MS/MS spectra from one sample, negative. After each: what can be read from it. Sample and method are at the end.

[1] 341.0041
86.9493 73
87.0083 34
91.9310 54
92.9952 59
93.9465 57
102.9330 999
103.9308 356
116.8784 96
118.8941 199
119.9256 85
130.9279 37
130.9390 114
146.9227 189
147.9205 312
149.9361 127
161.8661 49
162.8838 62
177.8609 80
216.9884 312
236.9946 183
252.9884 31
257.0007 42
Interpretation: Likely nickel adduct ion: NiC10H11N4O6-. The spectrum may be mixed. Elutes at 598 s. CE 35.

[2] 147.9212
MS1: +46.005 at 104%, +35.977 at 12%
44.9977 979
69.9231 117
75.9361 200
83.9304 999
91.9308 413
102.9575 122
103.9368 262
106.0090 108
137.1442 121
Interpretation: Likely inorganic or metal-containing ion. Elutes at 602 s. CE 35.

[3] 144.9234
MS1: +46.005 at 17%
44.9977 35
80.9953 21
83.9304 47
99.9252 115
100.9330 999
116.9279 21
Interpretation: Likely inorganic or metal-containing ion. Elutes at 606 s. CE 35.

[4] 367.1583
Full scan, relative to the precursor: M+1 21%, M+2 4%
96.9595 999 HO4S- hydrogen sulfate
97.9589 35
98.9553 56
178.9918 17
216.9886 13
244.9836 12
Interpretation: Likely dehydroepiandrosterone sulfate, CC12CCC3C(CC=C4CC(OS(=O)(=O)O)CCC43C)C1CCC2=O (C19H28O5S, [M-H]-). Class: Steroids and steroid derivatives. Elutes at 604 s. CE 35.
Chance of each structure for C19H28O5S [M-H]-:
dehydroepiandrosterone sulfate, CC12CCC3C(CC=C4CC(OS(=O)(=O)O)CCC43C)C1CCC2=O 0.72
CC1CC2C(CC=C3CC(OS(=O)(=O)O)CCC32C)C2CCC(=O)C12 0.05
something else 0.23

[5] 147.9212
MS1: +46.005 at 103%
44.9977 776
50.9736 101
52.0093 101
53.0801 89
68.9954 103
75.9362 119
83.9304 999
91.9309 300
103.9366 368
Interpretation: Likely inorganic or metal-containing ion. Elutes at 606 s. CE 35.

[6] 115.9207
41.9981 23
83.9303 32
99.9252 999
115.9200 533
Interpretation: Likely inorganic or metal-containing ion. A better scan would help confirm this. Elutes at 603 s. CE 35.

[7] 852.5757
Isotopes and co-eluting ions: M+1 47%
78.9587 139 O3P-
152.9954 23
168.0426 148
205.1958 25
224.0688 103
255.2325 600 C16H31O2-
256.2358 76
257.2266 29
259.2425 90 C19H31-
279.2322 176 C18H31O2-
281.2479 740 C18H33O2-
283.2635 190 C18H35O2-
285.2582 56 C21H33-
301.2172 151
303.2326 999
305.2483 217
327.2329 43
328.2361 40
329.2482 632
480.3102 45
506.3249 54
792.5544 379
Interpretation: Best ion formula, uncertain: C45H84NNaO10P-. Another ion of the same compound would help confirm this. Elutes at 600 s. CE 35.

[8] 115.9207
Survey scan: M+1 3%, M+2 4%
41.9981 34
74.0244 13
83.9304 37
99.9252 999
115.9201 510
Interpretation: Likely inorganic or metal-containing ion. A better scan would help confirm this. Elutes at 595 s. CE 35.

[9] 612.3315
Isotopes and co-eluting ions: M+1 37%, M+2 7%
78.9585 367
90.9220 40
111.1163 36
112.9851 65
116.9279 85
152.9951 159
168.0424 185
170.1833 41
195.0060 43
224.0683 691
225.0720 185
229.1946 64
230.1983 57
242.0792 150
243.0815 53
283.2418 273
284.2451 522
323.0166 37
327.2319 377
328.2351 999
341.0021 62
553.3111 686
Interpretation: Best ion formula, uncertain: C31H51NO9P-. Elutes at 603 s. CE 35.

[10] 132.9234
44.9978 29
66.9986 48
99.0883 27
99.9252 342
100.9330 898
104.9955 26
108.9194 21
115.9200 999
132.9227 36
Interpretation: Likely inorganic or metal-containing ion. Elutes at 593 s. CE 35.

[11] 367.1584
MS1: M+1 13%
96.9596 999 HO4S-
116.9953 13
222.9983 12
367.1576 137 C19H27O5S- (precursor)
Interpretation: Likely dehydroepiandrosterone sulfate, CC12CCC3C(CC=C4CC(OS(=O)(=O)O)CCC43C)C1CCC2=O or a close isomer (C19H28O5S, [M-H]-). Elutes at 595 s. CE 35.
Chance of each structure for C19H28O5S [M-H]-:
dehydroepiandrosterone sulfate, CC12CCC3C(CC=C4CC(OS(=O)(=O)O)CCC43C)C1CCC2=O 0.30
CC1CC2C(CC=C3CC(OS(=O)(=O)O)CCC32C)C2CCC(=O)C12 0.06
something else 0.64

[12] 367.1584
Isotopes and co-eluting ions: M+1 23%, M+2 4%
96.9595 999 HO4S- hydrogen sulfate
97.9590 39
98.9553 49
175.8610 12
178.9918 32
205.0074 10
216.9885 31
244.9834 34
264.9893 16
Interpretation: Likely dehydroepiandrosterone sulfate, CC12CCC3C(CC=C4CC(OS(=O)(=O)O)CCC43C)C1CCC2=O (C19H28O5S, [M-H]-). Class: Steroids and steroid derivatives. Elutes at 600 s. CE 35.
Chance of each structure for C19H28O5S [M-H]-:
dehydroepiandrosterone sulfate, CC12CCC3C(CC=C4CC(OS(=O)(=O)O)CCC43C)C1CCC2=O 0.72
CC1CC2C(CC=C3CC(OS(=O)(=O)O)CCC32C)C2CCC(=O)C12 0.05
something else 0.23

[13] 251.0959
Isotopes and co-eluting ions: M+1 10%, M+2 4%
68.9954 12
76.9698 759 CHO2S-
79.9569 928
92.9043 20
92.9953 18
93.9022 16
94.9803 44 CH3O3S-
95.9177 17
116.9951 61
120.9594 999 C2HO4S-
127.1121 29
129.1280 10
136.8939 22
137.8917 30
139.9076 11
140.9951 24
202.9921 11
251.0948 167 C10H19O5S- (precursor)
Interpretation: Tentatively 2-octoxy-2-oxoethanesulfonic acid, CCCCCCCCOC(=O)CS(=O)(=O)O or a related isomer (C10H20O5S, [M-H]-). Class: Organic sulfonic acids and derivatives. Elutes at 600 s. CE 35.
Chance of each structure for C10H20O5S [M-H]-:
2-octoxy-2-oxoethanesulfonic acid, CCCCCCCCOC(=O)CS(=O)(=O)O 0.41
2-(6-methylheptoxy)-2-oxoethanesulfonic acid, CC(C)CCCCCOC(=O)CS(=O)(=O)O 0.06
CCCCC(CC)COC(=O)CS(=O)(=O)O (in silico) 0.05
something else 0.48

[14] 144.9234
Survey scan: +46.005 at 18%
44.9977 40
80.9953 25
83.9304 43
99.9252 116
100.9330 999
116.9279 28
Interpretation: Likely inorganic or metal-containing ion. Elutes at 601 s. CE 35.

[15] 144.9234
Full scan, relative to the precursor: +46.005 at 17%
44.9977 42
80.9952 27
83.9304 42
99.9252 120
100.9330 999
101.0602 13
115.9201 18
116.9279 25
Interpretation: Likely inorganic or metal-containing ion. Elutes at 596 s. CE 35.

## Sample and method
Organism or sample type: Homo sapiens
Acquired on: Thermo Orbitrap Fusion Lumos Tribrid
Preparation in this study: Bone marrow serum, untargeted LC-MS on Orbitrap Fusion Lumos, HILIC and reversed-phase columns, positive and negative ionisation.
Treatment: CD19 CAR T cell therapy
Method: reversed-phase negative
Clinical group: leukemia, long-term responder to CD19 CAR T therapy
Time: day 28 after CAR T infusion
Material: bone marrow serum
Dataset: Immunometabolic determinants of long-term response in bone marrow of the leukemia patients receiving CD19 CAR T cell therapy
